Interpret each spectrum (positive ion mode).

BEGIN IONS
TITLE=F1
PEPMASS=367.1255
137.0305 5
137.0574 6
189.0425 9
205.0381 5
207.0517 10 C10H9NO4+•
209.2155 4
219.7534 4
223.1098 6 C16H15O+
229.1552 4
231.0599 5
233.0651 11
251.0790 7 C15H11N2O2+
253.1384 6
257.0431 4 C14H9O5+
277.0967 12 C17H13N2O2+ (C3H6O3 lost)
283.0689 5 C15H11N2O4+ (C5H8O lost)
299.1260 5 C18H19O4+ (C2N2O lost)
314.1038 5
320.0969 5
321.1209 100 C19H17N2O3+ (CH2O2 lost)
322.1183 13
323.1145 5
324.0836 6 C18H14NO5+ (C2H5N lost)
324.1146 5
327.0706 5
344.4259 5
349.1444 5
365.1775 5
END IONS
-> Best ion formula, uncertain: C20H19N2O5+. This scan alone may not settle the call. Confidence 0.79. It comes off at 2.1 min.

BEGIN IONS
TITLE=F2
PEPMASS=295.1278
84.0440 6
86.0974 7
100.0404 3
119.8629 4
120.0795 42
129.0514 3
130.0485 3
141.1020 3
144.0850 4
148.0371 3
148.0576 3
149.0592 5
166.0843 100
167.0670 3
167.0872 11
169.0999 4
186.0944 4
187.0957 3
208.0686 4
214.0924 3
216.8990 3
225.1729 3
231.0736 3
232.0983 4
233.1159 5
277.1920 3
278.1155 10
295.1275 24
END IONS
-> [M+H]+ of C14H18N2O5; best candidate, uncertain: Glutamylphenylalanine, NC(CCC(=O)NC(Cc1ccccc1)C(=O)O)C(=O)O. It comes off at 2.0 min.

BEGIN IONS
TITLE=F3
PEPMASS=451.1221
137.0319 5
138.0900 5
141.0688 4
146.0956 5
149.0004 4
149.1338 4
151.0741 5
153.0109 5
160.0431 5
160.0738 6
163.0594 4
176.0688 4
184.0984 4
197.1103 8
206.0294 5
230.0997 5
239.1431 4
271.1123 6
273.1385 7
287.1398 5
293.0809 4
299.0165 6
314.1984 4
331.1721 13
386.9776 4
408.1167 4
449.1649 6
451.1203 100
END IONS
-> Neutral losses: HNCO to 408.1167. Low-mass fragments fit 146.0956 C10H12N+, 141.0688 C11H9+. It comes off at 2.1 min.

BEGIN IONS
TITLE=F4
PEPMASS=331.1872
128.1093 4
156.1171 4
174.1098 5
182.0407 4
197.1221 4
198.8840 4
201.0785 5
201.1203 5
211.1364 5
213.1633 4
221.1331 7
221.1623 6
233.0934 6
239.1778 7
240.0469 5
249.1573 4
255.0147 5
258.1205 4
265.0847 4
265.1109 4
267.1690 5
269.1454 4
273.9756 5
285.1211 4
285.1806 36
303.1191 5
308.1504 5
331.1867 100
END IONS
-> Best ion formula, uncertain: C18H28NaO4+. It comes off at 1.9 min.

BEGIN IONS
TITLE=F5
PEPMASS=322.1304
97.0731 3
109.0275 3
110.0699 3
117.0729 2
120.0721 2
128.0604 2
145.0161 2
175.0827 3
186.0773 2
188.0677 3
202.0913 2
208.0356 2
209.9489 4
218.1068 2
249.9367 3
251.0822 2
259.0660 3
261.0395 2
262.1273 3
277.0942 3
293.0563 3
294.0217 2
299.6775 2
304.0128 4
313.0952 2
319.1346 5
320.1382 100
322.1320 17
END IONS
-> Best ion formula, uncertain: C17H16N5O2+. This scan alone may not settle the call. It comes off at 2.2 min.

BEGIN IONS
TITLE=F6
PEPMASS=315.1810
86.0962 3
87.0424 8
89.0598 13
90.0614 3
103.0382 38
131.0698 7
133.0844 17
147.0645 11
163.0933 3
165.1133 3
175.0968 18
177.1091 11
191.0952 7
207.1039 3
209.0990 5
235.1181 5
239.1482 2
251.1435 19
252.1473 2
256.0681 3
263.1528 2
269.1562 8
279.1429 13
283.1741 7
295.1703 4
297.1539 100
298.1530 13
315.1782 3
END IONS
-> Reads as magnesium adduct ion (MgC15H31O3S+). Confidence 0.50. It comes off at 2.2 min.

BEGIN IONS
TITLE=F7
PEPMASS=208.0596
116.0495 3
134.0574 3
144.0441 4
149.0573 3
162.0534 100 C9H8NO2+ (CH2O2 lost)
163.0591 9
182.1217 2
184.9675 2
190.0475 28
191.0531 3
208.0599 29 precursor
END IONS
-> Likely formula C10H9NO4 ([M+H]+, ion C10H10NO4+). This scan alone may not settle the call. Confidence 0.92. It comes off at 2.1 min.

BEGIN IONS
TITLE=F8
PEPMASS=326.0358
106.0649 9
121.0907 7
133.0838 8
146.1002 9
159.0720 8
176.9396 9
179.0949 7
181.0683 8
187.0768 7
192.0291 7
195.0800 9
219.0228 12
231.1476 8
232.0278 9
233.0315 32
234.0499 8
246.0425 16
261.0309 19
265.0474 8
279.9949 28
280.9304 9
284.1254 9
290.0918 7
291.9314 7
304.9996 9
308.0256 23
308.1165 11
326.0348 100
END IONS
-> Best ion formula, uncertain: C11H12N5O3S2+. This scan alone may not settle the call. It comes off at 2.1 min.

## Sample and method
Organism: Homo sapiens
Instrument: maXis impact HD
Study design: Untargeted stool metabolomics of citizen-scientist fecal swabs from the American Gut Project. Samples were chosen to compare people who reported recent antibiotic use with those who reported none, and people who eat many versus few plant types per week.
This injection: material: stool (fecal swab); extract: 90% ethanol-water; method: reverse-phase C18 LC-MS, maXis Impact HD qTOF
Title: American Gut Phase 1 - Metabolomics
Keywords: human, stool, fecal, metabolome
